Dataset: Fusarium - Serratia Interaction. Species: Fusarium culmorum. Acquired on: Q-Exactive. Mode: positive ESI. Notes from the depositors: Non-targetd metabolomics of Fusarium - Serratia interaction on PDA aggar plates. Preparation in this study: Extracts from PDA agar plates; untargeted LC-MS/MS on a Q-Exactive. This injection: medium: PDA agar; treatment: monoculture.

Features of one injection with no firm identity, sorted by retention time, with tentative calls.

MsmsSpectrum(spectrum="F1", parent_mz=305.1342, charge="1+", rt_seconds=32, data={137.0713: 2, 162.1127: (20, "C7H16NO3+"), 165.0660: (5, "C8H9N2O2+"), 195.0769: 3, 209.0923: 2, 227.1027: (3, "C10H15N2O4+"), 237.0872: (3, "C11H13N2O4+"), 243.0985: 2, 255.0976: (8, "C11H15N2O5+"), 273.1082: (71, "C11H17N2O6+"), 287.0871: 2, 287.1233: (7, "C12H19N2O6+"), 305.1341: (100, "precursor")})
Annotation: Tentative composition C12H21N2O7+.
Chance of each structure for C12H20N2O7 [M+H]+: Deoxyfructosazine, OCC(O)C(O)Cc1cnc(C(O)C(O)C(O)CO)cn1: 0.09; COC1=C(NCCO)C(O)C(O)(CO)CC1=NCC(=O)O (in silico): 0.07; OCC(O)C(O)Cc1cncc(C(O)C(O)C(O)CO)n1: 0.05; something else: 0.79

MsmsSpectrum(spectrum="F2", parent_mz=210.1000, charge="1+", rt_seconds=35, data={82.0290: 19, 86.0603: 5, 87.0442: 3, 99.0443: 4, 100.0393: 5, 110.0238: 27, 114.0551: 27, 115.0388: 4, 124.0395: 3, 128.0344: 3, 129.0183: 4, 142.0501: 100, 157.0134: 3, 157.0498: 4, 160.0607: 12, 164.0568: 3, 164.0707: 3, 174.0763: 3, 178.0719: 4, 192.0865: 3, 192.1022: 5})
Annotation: Low-mass fragments fit 142.0501 C6H8NO3+, 86.0603 C4H8NO+. Formula: undetermined. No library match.

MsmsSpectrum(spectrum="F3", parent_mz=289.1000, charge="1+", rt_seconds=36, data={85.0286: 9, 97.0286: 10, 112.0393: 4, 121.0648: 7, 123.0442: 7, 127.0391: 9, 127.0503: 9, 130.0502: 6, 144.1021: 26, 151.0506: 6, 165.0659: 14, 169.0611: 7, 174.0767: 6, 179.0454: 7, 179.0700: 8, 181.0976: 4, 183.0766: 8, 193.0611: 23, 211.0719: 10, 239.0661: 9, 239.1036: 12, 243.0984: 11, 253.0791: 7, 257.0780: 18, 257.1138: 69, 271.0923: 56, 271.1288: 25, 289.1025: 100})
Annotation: Low-mass fragments fit 130.0502 C5H8NO3+, 127.0503 C5H7N2O2+, 123.0442 C7H7O2+, 112.0393 C5H6NO2+, 97.0286 C5H5O2+, 85.0286 C4H5O2+. Formula: undetermined. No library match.

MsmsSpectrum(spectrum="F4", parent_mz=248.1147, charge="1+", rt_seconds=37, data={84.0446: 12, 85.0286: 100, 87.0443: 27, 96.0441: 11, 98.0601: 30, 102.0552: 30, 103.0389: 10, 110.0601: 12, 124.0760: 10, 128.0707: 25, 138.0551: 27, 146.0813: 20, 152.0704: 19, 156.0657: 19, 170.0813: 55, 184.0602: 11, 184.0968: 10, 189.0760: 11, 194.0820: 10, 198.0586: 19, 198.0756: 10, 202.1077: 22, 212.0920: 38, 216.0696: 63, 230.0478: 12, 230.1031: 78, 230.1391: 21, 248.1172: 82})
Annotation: Losses from the precursor: H2O to 230.1031, 3 H2O to 194.0820. Low-mass fragments fit 156.0657 C7H10NO3+, 146.0813 C6H12NO3+, 128.0707 C6H10NO2+, 124.0760 C7H10NO+, 110.0601 C6H8NO+, 103.0389 C4H7O3+, 102.0552 C4H8NO2+, 98.0601 C5H8NO+, 87.0443 C4H7O2+, 85.0286 C4H5O2+, 84.0446 C4H6NO+. Formula: undetermined. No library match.

MsmsSpectrum(spectrum="F5", parent_mz=303.1200, charge="1+", rt_seconds=38, data={98.0602: (15, "C5H8NO+"), 99.0443: (7, "C5H7O2+"), 116.0707: (7, "C5H10NO2+"), 118.0864: 2, 140.0582: 2, 141.0659: (30, "C6H9N2O2+"), 144.1022: 3, 165.0661: (7, "C8H9N2O2+"), 176.0705: 2, 179.0817: 3, 183.0766: (100, "C8H11N2O3+"), 188.0918: 3, 195.0767: 2, 207.0766: 3, 211.0712: 3, 219.0768: 3, 225.0875: 3, 230.9810: 6, 235.0710: 2, 235.1074: 7, 239.0667: 2, 250.1083: 4, 253.0803: 4, 267.0979: (5, "C12H15N2O5+"), 271.0919: (28, "C11H15N2O6+"), 285.0732: 2, 285.1077: (29, "C12H17N2O6+"), 303.1187: (69, "precursor")})
Annotation: Likely formula C12H18N2O7 ([M+H]+, ion C12H19N2O7+).
Chance of each structure for C12H18N2O7 [M+H]+: Bicyclomycin, C=C1CCOC2(C(O)C(C)(O)CO)N=C(O)C1(O)N=C2O: 0.08; COC(C)C1(c2c[nH]c(=O)[nH]c2=O)OC(CO)C(O)C1O: 0.05; something else: 0.87

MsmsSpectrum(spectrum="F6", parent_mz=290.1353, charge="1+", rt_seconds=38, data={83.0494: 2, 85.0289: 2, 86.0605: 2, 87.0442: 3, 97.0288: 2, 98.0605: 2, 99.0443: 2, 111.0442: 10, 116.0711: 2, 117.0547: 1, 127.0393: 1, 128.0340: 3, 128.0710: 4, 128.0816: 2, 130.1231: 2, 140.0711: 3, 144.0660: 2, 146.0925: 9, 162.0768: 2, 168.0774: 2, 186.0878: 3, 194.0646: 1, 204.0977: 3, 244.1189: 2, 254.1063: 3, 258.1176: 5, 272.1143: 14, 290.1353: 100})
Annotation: Losses from the precursor: C6H10O5 to 128.0816. Low-mass fragments fit 146.0925 C5H12N3O2+, 144.0660 C6H10NO3+, 140.0711 C7H10NO2+, 130.1231 C7H16NO+, 128.0816 C5H10N3O+, 128.0710 C6H10NO2+, 128.0340 C5H6NO3+, 127.0393 C6H7O3+, 117.0547 C5H9O3+, 116.0711 C5H10NO2+, 111.0442 C6H7O2+, 99.0443 C5H7O2+, 98.0605 C5H8NO+, 97.0288 C5H5O2+, 87.0442 C4H7O2+, 86.0605 C4H8NO+, 85.0289 C4H5O2+, 83.0494 C5H7O+. Formula: undetermined. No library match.

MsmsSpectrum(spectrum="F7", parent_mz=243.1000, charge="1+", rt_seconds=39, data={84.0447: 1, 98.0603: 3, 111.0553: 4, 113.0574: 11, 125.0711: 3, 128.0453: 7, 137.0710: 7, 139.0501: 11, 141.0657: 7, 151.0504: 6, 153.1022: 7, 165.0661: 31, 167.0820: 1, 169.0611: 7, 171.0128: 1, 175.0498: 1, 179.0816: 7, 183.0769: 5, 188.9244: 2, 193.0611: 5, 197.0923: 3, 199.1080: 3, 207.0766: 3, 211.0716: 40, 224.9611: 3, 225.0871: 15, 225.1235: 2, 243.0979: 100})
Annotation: Low-mass fragments fit 125.0711 C6H9N2O+, 111.0553 C5H7N2O+, 98.0603 C5H8NO+. Formula: undetermined. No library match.

MsmsSpectrum(spectrum="F8", parent_mz=348.0700, charge="1+", rt_seconds=39, data={97.0283: 4, 98.9842: 3, 118.0865: (11, "C5H12NO2+"), 136.0619: (100, "C5H6N5+ protonated adenine"), 164.9957: 2, 205.0688: 6, 348.0672: (10, "precursor")})
Annotation: [M+H]+ of C10H14N5O7P, probably adenosine 5'-monophosphate, Nc1ncnc2c1ncn2C1OC(COP(=O)(O)O)C(O)C1O. Likely class: Purine nucleotides.
Chance of each structure for C10H14N5O7P [M+H]+: adenosine 5'-monophosphate, Nc1ncnc2c1ncn2C1OC(COP(=O)(O)O)C(O)C1O: 0.77; 2'-Adenylic acid, Nc1ncnc2c1ncn2C1OC(CO)C(O)C1OP(=O)(O)O: 0.05; 3'-AMP, Nc1ncnc2c1ncn2C1OC(CO)C(OP(=O)(O)O)C1O: 0.04; 7-(5-O-phosphono-ribofuranosyl)-7H-purin-2-amine, N=c1nc2ncn(C3OC(COP(=O)(O)O)C(O)C3O)c2c[nH]1: 0.03; something else: 0.11

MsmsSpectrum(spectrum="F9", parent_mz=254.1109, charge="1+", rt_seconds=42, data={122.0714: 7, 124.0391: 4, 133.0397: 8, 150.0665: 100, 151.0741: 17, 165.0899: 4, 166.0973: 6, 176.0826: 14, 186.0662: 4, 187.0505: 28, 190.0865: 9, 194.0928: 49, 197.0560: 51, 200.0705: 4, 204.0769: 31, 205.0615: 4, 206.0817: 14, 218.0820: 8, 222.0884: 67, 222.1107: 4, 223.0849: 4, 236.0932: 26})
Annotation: Formula: undetermined. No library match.

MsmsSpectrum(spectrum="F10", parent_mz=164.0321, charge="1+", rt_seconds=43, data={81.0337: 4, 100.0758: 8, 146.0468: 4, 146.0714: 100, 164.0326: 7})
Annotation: Formula: undetermined. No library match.

MsmsSpectrum(spectrum="F11", parent_mz=267.1339, charge="1+", rt_seconds=43, data={84.0811: (24, "C5H10N+"), 85.0650: (3, "C5H9O+"), 86.0968: (2, "C5H12N+"), 96.0445: (10, "C5H6NO+"), 98.9754: 1, 102.0913: (1, "C5H12NO+"), 110.0965: 1, 122.0712: 5, 126.0915: (10, "C7H12NO+"), 128.1069: 1, 130.0864: (18, "C6H12NO2+"), 144.0657: 1, 154.0869: (2, "C8H12NO2+"), 163.0502: 1, 172.0968: (6, "C8H14NO3+"), 179.0228: 1, 180.1014: 1, 193.0618: 1, 198.0067: 1, 205.0613: 1, 221.0549: 1, 225.1239: (3, "C11H17N2O3+"), 235.0716: 11, 239.0442: 3, 267.1341: (100, "precursor")})
Annotation: Ion formula C13H19N2O4+; adduct and structure open. Likely class: Carboxylic acids and derivatives. A better scan would help confirm this.
Chance of each structure for C13H18N2O4 [M+H]+: CC(=O)NC(CCCCn1ccc(=O)cc1)C(=O)O (in silico): 0.10; CC(=O)NC(CCCC[n+]1cccc(O)c1)C(=O)[O-] (in silico): 0.03; something else: 0.87

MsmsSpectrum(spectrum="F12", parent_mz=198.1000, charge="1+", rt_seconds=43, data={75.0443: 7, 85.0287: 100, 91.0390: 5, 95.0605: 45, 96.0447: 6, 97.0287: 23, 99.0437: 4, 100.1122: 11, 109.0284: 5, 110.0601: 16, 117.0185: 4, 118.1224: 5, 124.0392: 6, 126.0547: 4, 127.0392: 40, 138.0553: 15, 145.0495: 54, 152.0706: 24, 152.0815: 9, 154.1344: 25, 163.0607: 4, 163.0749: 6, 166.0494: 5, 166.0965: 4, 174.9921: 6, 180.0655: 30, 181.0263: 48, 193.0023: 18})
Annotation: Low-mass fragments fit 152.0815 C7H10N3O+, 138.0553 C7H8NO2+, 127.0392 C6H7O3+, 118.1224 C6H16NO+, 95.0605 C5H7N2+, 75.0443 C3H7O2+. Formula: undetermined. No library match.

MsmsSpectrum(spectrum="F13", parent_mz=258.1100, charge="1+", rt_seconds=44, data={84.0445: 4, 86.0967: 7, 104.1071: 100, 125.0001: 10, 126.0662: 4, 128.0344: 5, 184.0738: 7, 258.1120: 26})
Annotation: Low-mass fragments fit 104.1071 C5H14NO+, 86.0967 C5H12N+. Formula candidates: C8H21NO6P+ (score 0.46, explains 86%); C10H21KNO4+ (score 0.10, explains 82%). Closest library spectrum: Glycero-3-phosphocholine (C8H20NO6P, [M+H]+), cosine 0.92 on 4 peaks; too weak to name it.

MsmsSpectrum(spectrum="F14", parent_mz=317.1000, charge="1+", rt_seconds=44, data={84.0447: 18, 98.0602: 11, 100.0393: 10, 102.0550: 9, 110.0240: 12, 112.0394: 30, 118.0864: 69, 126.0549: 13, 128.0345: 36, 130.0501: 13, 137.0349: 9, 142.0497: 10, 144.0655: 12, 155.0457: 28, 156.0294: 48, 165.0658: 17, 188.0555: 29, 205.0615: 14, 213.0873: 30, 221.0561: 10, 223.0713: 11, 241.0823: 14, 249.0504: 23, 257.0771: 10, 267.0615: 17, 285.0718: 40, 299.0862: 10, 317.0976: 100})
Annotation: Formula candidates: C12H17N2O8+ (score 0.50, explains 100%). If right, neutral C12H16N2O8, [M+H]+. If C12H17N2O8+: fragment formulas: 299.0862 C12H15N2O7+, 285.0718 C11H13N2O7+, 267.0615 C11H11N2O6+, 257.0771 C10H13N2O6+, 249.0504 C11H9N2O5+, 241.0823 C10H13N2O5+, 223.0713 C10H11N2O4+, 221.0561 C10H9N2O4+, 213.0873 C9H13N2O4+, 205.0615 C10H9N2O3+, 188.0555 C7H10NO5+, 165.0658 C8H9N2O2+, 156.0294 C6H6NO4+, 155.0457 C6H7N2O3+, 144.0655 C6H10NO3+, 142.0497 C6H8NO3+, 137.0349 C6H5N2O2+, 130.0501 C5H8NO3+, 128.0345 C5H6NO3+, 126.0549 C6H8NO2+, 118.0864 C5H12NO2+, 112.0394 C5H6NO2+, 110.0240 C5H4NO2+, 102.0550 C4H8NO2+, 100.0393 C4H6NO2+, 98.0602 C5H8NO+, 84.0447 C4H6NO+. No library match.

MsmsSpectrum(spectrum="F15", parent_mz=270.1100, charge="1+", rt_seconds=45, data={85.0286: (5, "C4H5O2+"), 97.0286: (2, "C5H5O2+"), 99.0441: (4, "C5H7O2+"), 117.0548: (2, "C5H9O3+"), 120.0560: (8, "C6H6N3+"), 127.0393: (2, "C6H7O3+"), 145.0499: (2, "C6H9O4+"), 147.0553: (2, "C8H7N2O+"), 148.0502: (4, "C7H6N3O+"), 166.0615: (12, "C7H8N3O2+"), 167.0697: (2, "C9H11O3+"), 174.0663: (3, "C9H8N3O+"), 175.0503: (3, "C9H7N2O2+"), 179.9971: 1, 180.0632: 11, 192.0777: (2, "C9H10N3O2+"), 193.0607: (3, "C9H9N2O3+"), 198.0078: 13, 202.0614: (10, "C10H8N3O2+"), 203.0447: (8, "C10H7N2O3+"), 210.0880: (5, "C9H12N3O3+"), 216.0184: 2, 217.1081: 9, 220.0724: (15, "C10H10N3O3+"), 238.0834: (18, "C10H12N3O4+"), 252.0973: (5, "C11H14N3O4+"), 252.1348: 2, 270.1080: (100, "precursor")})
Annotation: Tentative composition C11H16N3O5+. This ion alone may not settle the call.

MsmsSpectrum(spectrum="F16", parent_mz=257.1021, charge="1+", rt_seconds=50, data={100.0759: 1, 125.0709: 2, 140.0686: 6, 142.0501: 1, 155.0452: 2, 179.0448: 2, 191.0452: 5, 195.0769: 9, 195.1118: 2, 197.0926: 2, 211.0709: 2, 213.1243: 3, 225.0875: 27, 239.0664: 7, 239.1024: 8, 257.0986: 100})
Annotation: Low-mass fragments fit 100.0759 C5H10NO+. Formula: undetermined. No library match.

MsmsSpectrum(spectrum="F17", parent_mz=229.0800, charge="1+", rt_seconds=50, data={86.0603: (4, "C4H8NO+"), 95.0606: 2, 109.0401: (6, "C5H5N2O+"), 109.0762: 2, 123.0553: (28, "C6H7N2O+"), 137.0346: (9, "C6H5N2O2+"), 139.0505: (8, "C6H7N2O2+"), 150.0428: 2, 151.0503: (40, "C7H7N2O2+"), 151.0874: (5, "C8H11N2O+"), 153.0659: (5, "C7H9N2O2+"), 155.0455: (7, "C6H7N2O3+"), 165.0660: (11, "C8H9N2O2+"), 169.0609: (4, "C7H9N2O3+"), 179.0454: (15, "C8H7N2O3+"), 179.0805: 2, 183.0599: 2, 183.0770: (5, "C8H11N2O3+"), 183.1128: 5, 193.0616: 2, 197.0558: (83, "C8H9N2O4+"), 197.0921: 17, 201.1238: 2, 211.0722: (13, "C9H11N2O4+"), 211.1079: 21, 229.0825: (100, "precursor")})
Annotation: Likely formula C9H12N2O5 ([M+H]+, ion C9H13N2O5+).

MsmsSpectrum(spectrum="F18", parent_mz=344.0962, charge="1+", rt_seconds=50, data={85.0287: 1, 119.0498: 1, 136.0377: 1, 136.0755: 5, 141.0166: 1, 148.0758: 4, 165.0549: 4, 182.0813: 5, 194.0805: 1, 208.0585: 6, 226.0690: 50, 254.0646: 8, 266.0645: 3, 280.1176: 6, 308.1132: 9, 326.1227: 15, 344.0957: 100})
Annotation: Formula candidates: C12H19NNaO9+ (score 0.27, explains 74%). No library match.

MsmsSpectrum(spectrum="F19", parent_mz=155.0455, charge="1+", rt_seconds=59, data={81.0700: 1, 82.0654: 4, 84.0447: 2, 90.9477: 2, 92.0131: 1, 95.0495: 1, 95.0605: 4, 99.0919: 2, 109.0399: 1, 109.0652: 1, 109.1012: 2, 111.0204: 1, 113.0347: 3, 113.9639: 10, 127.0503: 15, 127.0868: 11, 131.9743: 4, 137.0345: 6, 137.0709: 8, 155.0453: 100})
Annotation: [M+H]+ of C6H6N2O3; best candidate, uncertain: Acipimox, Cc1cnc(C(=O)O)c[n+]1[O-].
